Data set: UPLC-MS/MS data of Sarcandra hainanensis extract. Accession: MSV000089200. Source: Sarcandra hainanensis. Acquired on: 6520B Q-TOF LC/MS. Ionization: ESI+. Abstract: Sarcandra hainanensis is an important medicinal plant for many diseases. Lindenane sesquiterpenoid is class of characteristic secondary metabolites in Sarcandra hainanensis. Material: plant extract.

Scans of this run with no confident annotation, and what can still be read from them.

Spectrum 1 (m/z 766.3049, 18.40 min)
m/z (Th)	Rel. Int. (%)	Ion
99.0431	37.55	C5H7O2+
223.0759	58.94	C15H11O2+
225.0891	100.00
363.1706	42.92	C27H23O+
391.1662	67.87	C28H23O2+
401.1511	35.30	C29H21O2+
409.1781	41.41	C28H25O3+
419.1654	34.23
437.1721	75.83	C29H25O4+
483.1758	30.76	C30H27O6+
Assignment: Ion formula C40H48NO14+; adduct and structure open. A better scan would help confirm this.

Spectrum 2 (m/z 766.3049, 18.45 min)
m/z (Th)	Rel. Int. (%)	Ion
225.0895	61.13
419.1617	29.71	C29H23O3+
437.1726	85.60	C29H25O4+
438.1756	27.83
447.1571	37.94
465.1649	100.00	C30H25O5+
466.1753	35.77	C30H26O5+•
483.1765	98.97	C30H27O6+
484.1751	28.22
699.2375	30.40	C39H39O12+
Assignment: Ion formula probably C40H48NO14+.

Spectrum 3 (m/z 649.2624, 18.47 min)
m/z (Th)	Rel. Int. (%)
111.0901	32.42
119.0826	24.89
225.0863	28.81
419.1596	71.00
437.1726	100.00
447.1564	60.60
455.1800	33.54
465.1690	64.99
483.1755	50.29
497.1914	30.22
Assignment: Formula: undetermined. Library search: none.

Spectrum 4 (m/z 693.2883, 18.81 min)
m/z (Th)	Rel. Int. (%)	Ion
83.0499	57.71	C5H7O+
111.0885	39.89
223.0730	51.81	C15H11O2+
225.0889	62.26
241.0842	82.13	C15H13O3+
391.1667	43.38	C28H23O2+
409.1779	58.45	C28H25O3+
437.1729	100.00	C29H25O4+
465.1655	44.75
483.1743	64.21	C30H27O6+
Assignment: Ion C38H45O12+, likely [M+H]+ of C38H44O12; structure open. Likely class: Prenol lipids. A better scan would help confirm this.

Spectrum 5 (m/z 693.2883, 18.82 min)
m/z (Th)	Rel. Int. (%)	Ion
55.0549	30.25	C4H7+
83.0487	100.00	C5H7O+
155.0810	28.17
213.0866	29.74
223.0748	47.46	C15H11O2+
225.0883	52.93
241.0850	42.94	C15H13O3+
391.1607	34.91	C17H27O10+
392.1658	35.57	C17H28O10+•
409.1797	26.44	C28H25O3+
Assignment: Ion formula probably C38H45O12+.
Ranked candidates for C38H44O12 [M+H]+: Sarcandrolide E, CC=C(C)C(=O)OCC1(O)C2CC2C2(C)C3CC4(O)C5=C(C(=C(C)C(=O)OC)C(=O)C(O)C5(C)C5CC54)C34OC(=O)C(COC(C)=O)=C4CC12 26%; CC=C(C)C(=O)OCC1(O)C2CC2C2(C)C1CC1=C(COC(C)=O)C(=O)OC13C1C(=C(C)C(=O)OC)C(=O)C(O)C4(C)C1=C(C(O)C32)C1CC14 6%; something else 68%

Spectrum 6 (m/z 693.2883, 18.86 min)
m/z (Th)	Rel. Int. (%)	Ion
83.0487	28.27	C5H7O+
223.0752	30.57	C15H11O2+
241.0837	39.06	C15H13O3+
409.1750	32.30	C28H25O3+
419.1608	27.59
437.1747	87.01	C29H25O4+
438.1731	28.15	C18H30O12+•
465.1679	63.04
483.1784	100.00	C30H27O6+
484.1838	32.69
Assignment: Tentatively CC=C(C)C(=O)OCC1(O)C2CC2C2(C)C1CC1=C(COC(C)=O)C(=O)OC13C1C(=C(C)C(=O)OC)C(=O)C(O)C4(C)C1=C(C(O)C32)C1CC14 or a related isomer (C38H44O12, [M+H]+). Likely class: Prenol lipids.

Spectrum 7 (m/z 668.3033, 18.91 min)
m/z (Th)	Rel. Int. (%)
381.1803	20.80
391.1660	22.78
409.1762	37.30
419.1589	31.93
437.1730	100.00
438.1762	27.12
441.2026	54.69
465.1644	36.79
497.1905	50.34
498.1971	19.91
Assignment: Formula: undetermined. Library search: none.

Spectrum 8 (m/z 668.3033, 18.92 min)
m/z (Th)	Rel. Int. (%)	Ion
83.0490	86.82	C5H7O+
119.0840	47.95	C9H11+
223.0737	35.89	C15H11O2+
363.1721	36.30	C27H23O+
381.1801	46.22	C27H25O2+
391.1654	66.65
409.1749	83.79
419.1597	63.82
437.1704	100.00
441.2007	57.86	C29H29O4+
Assignment: Ion formula probably C36H46NO11+.

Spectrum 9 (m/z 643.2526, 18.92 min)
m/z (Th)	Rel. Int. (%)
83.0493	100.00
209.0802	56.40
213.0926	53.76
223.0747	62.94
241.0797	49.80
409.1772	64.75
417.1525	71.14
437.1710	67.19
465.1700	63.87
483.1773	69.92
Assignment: Formula: undetermined. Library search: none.

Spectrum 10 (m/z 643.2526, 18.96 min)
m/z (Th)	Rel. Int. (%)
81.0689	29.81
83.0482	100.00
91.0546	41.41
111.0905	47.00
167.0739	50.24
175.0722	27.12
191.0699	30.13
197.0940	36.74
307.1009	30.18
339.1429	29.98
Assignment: Fragments with one fitting formula: 91.0546 C7H7+. Formula: undetermined. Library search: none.

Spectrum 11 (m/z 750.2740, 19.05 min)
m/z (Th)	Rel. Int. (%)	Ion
99.0436	77.59	C5H7O2+
223.0783	82.28	C8H15O7+
225.0912	60.84
361.1644	62.21	C20H25O6+
379.1682	90.87	C27H23O2+
389.1532	54.35	C28H21O2+
407.1619	100.00	C28H23O3+
425.1707	72.31	C28H25O4+
435.1545	76.95	C29H23O4+
453.1638	64.65	C29H25O5+
Assignment: Ion formula C39H44NO14+; adduct and structure open. Likely class: Prenol lipids. A better scan would help confirm this.

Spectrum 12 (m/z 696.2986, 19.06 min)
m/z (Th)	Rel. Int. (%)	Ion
83.0481	64.21	C5H7O+
391.1690	25.22
409.1754	27.10	C28H25O3+
437.1694	72.12
438.1721	30.62
455.1835	53.96	C29H27O5+
456.1869	24.08
465.1658	60.55
483.1754	100.00
484.1804	32.93
Assignment: Ion formula C37H46NO12+; adduct and structure open. Likely class: Prenol lipids.

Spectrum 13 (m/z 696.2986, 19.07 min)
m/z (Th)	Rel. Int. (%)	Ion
55.0550	48.46	C4H7+
83.0497	100.00	C5H7O+
223.0754	32.10	C15H11O2+
225.0858	39.87
363.1700	27.69	C27H23O+
373.1544	32.08	C28H21O+
391.1638	35.40
409.1757	33.20	C28H25O3+
437.1732	30.76
438.1671	26.86	C25H26O7+•
Assignment: Ion formula probably C37H46NO12+.

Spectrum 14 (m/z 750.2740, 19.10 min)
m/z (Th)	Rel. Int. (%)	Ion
99.0437	97.51	C5H7O2+
211.0775	51.95
225.0892	64.89
363.1644	55.81	C16H27O9+
379.1677	98.39	C27H23O2+
389.1494	51.46	C28H21O2+
407.1614	100.00	C28H23O3+
425.1676	76.81	C20H27NO9+•
435.1577	82.47	C29H23O4+
453.1647	85.35	C29H25O5+
Assignment: Ion formula C39H44NO14+; adduct and structure open. Likely class: Prenol lipids. A better scan would help confirm this.

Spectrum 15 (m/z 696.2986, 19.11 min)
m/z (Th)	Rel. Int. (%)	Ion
83.0491	64.06	C5H7O+
391.1651	26.76
409.1736	22.86	C20H27NO8+•
419.1602	30.54
437.1727	49.02
438.1766	25.29	C21H28NO9+
455.1811	36.55	C29H27O5+
465.1669	43.41
483.1764	100.00
484.1827	37.28
Assignment: Ion formula C37H46NO12+; adduct and structure open. Likely class: Prenol lipids.
